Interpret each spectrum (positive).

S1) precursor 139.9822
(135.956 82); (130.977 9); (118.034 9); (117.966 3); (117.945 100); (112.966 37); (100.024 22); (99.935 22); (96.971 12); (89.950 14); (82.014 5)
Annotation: Reads as inorganic or metal-containing ion. Retention time: 80 s.

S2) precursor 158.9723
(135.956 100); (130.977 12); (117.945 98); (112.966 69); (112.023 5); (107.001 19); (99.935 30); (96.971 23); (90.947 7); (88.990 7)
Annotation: Reads as inorganic or metal-containing ion. Retention time: 89 s.

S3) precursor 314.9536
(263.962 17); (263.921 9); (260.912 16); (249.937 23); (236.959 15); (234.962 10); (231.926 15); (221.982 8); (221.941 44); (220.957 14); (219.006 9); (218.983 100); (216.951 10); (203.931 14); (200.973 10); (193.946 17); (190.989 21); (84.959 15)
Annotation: Reads as inorganic or metal-containing ion. Retention time: 90 s.

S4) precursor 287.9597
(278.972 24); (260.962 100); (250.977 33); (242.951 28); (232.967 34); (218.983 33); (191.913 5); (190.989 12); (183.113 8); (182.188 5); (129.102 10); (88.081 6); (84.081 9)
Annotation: Reads as inorganic or metal-containing ion. Retention time: 90 s.

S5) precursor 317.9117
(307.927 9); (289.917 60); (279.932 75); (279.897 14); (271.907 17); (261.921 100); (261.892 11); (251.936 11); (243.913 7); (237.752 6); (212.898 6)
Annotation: Reads as inorganic or metal-containing ion. Retention time: 91 s.

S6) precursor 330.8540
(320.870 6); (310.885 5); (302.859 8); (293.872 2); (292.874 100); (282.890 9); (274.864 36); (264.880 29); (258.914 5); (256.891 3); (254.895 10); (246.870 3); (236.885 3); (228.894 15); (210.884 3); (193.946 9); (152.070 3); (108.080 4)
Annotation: Reads as inorganic or metal-containing ion. Retention time: 91 s.

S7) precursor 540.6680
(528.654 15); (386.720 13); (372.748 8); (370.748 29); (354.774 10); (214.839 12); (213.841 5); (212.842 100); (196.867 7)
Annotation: Reads as inorganic or metal-containing ion. Retention time: 96 s.

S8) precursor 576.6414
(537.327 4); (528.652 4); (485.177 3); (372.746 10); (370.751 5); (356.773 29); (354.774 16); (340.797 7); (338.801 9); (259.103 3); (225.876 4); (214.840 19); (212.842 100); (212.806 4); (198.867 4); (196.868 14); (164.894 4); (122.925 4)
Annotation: Reads as inorganic or metal-containing ion. Retention time: 97 s.

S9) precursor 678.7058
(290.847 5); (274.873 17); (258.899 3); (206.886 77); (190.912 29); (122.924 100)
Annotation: Reads as inorganic or metal-containing ion. Retention time: 98 s.

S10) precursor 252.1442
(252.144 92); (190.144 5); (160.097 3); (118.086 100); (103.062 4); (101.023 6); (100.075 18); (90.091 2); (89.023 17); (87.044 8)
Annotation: Peaks explained: 190.144 C9H20NO3+, 118.086 C5H12NO2+, 101.023 C4H5O3+, 100.075 C5H10NO+, 89.023 C3H5O3+, 87.044 C4H7O2+. Ion formula probably C10H22NO6+. Retention time: 104 s.

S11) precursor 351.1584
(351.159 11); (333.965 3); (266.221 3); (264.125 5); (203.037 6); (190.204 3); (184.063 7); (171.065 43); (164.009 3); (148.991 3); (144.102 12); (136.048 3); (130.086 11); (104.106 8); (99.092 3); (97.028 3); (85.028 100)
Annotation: Fragment formulas: 171.065 C8H11O4+, 85.028 C4H5O2+. Ion formula probably C14H27N2O6S+. Retention time: 105 s.
Structure candidates for C14H26N2O6S [M+H]+, most likely first: CC(CC(=O)OC(CC(=O)[O-])C[N+](C)(C)C)SCC(N)C(=O)O (in silico): 12%; something else: 88%

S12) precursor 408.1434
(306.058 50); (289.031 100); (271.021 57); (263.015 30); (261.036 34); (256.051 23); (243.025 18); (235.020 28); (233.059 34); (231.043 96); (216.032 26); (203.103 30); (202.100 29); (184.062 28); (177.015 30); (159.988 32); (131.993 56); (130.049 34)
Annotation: Small ions: 130.049 C5H8NO3+. No confident formula. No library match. Retention time: 106 s.

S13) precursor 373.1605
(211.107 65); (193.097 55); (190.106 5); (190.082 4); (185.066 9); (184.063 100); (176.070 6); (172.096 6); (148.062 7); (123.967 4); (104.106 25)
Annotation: Mass differences fit C6H10O5 to 211.107, C6H12O6 to 193.097. Small ions: 172.096 C8H14NO3+, 104.106 C5H14NO+. Often a marker: 104.106 (choline); isomers are possible. No confident formula. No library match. Retention time: 106 s.

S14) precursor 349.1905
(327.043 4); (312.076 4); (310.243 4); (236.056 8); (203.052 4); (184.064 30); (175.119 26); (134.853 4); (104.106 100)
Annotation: Small ions: 104.106 C5H14NO+. Often a marker: 104.106 (choline); isomers are possible. Ranked ion formulas (unconfirmed): C14H29N4O4S+ 0.43; C22H25N2O2+ 0.09. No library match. Retention time: 107 s.

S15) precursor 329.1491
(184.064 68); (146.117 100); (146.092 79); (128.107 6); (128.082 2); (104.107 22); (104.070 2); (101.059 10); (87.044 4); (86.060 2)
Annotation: Small ions: 146.117 C7H16NO2+, 128.107 C7H14NO+, 104.107 C5H14NO+, 101.059 C5H9O2+. Often a marker: 104.107 (choline); isomers are possible. No confident formula. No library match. Retention time: 108 s.

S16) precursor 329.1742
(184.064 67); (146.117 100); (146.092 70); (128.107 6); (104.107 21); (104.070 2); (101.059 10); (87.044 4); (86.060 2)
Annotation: Small ions: 146.117 C7H16NO2+, 146.092 C5H12N3O2+, 128.107 C7H14NO+, 104.107 C5H14NO+, 101.059 C5H9O2+. Often a marker: 104.107 (choline); isomers are possible. No confident formula. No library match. Retention time: 108 s.

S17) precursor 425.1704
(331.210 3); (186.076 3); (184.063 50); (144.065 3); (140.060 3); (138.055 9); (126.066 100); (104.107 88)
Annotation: Small ions: 138.055 C7H8NO2+, 126.066 C5H8N3O+, 104.107 C5H14NO+. Often a marker: 104.107 (choline); isomers are possible. Ranked ion formulas (unconfirmed): C15H29N4O8S+ 0.20. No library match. Retention time: 109 s.

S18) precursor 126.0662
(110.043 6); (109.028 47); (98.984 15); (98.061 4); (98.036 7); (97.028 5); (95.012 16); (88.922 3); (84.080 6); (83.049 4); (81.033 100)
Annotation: Likely formula C5H7N3O ([M+H]+, ion C5H8N3O+). Retention time: 109 s.

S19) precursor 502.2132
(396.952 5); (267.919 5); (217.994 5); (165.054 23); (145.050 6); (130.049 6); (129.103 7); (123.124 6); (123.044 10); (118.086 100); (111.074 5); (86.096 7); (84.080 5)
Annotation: Ranked ion formulas (unconfirmed): C19H36NO14+ 0.69. Under C19H36NO14+: main product ions: 165.054 C9H9O3+, 145.050 C6H9O4+, 123.044 C7H7O2+. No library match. Retention time: 110 s.

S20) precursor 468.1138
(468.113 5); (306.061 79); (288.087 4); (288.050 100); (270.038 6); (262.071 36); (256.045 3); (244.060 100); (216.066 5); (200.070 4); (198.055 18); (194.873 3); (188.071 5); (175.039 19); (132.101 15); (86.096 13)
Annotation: Mass differences fit C6H10O5 to 306.061, C6H12O6 to 288.050. Fragment formulas: 306.061 C14H12NO7+, 288.050 C14H10NO6+, 262.071 C13H12NO5+, 244.060 C13H10NO4+. Ion formula probably C20H22NO12+. Retention time: 113 s.

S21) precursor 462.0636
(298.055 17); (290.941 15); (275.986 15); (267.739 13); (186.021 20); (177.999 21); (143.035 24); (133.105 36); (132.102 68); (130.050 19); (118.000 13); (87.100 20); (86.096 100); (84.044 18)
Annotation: Small ions: 132.102 C6H14NO2+, 130.050 C5H8NO3+, 86.096 C5H12N+, 84.044 C4H6NO+. Often a marker: 86.096 (leucine or isoleucine immonium), 84.044 (glutamate or glutamine fragment); isomers are possible. No confident formula. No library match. Retention time: 113 s.

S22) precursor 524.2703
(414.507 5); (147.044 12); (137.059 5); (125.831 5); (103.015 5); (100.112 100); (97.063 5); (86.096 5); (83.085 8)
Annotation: Small ions: 100.112 C6H14N+, 83.085 C6H11+. No confident formula. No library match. Retention time: 115 s.

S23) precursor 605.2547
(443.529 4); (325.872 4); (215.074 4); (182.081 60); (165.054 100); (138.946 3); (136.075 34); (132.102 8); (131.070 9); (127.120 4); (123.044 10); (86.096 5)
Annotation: Small ions: 136.075 C8H10NO+, 132.102 C6H14NO2+, 131.070 C6H11O3+, 123.044 C7H7O2+. Often a marker: 136.075 (tyrosine immonium); isomers are possible. Ranked ion formulas (unconfirmed): C26H41N2O14+ 0.13. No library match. Retention time: 115 s.

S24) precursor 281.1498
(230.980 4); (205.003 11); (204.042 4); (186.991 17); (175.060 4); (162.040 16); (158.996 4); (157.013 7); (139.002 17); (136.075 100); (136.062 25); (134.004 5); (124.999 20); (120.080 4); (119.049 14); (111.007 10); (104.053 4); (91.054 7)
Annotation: Main product ions: 136.075 C8H10NO+, 119.049 C8H7O+, 111.007 C5H3O3+, 91.054 C7H7+. Ion formula probably C14H21N2O4+. Retention time: 120 s.

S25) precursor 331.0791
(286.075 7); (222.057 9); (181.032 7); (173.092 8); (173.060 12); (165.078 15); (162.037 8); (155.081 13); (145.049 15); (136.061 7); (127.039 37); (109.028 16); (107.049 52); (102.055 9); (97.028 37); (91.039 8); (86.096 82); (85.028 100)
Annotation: Small ions: 155.081 C7H11N2O2+, 145.049 C6H9O4+, 127.039 C6H7O3+, 109.028 C6H5O2+, 107.049 C7H7O+, 97.028 C5H5O2+, 86.096 C5H12N+, 85.028 C4H5O2+. Often a marker: 86.096 (leucine or isoleucine immonium); isomers are possible. No confident formula. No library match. Retention time: 122 s.

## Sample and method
Organism or sample type: Sorghum bicolor
Acquired on: Orbitrap Fusion
Strain: accession PI56
Method: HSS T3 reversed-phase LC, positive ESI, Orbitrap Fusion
Material: root
Title: Sorghum Root Metabolomics
Keywords: Sorghum, root, plant
Repository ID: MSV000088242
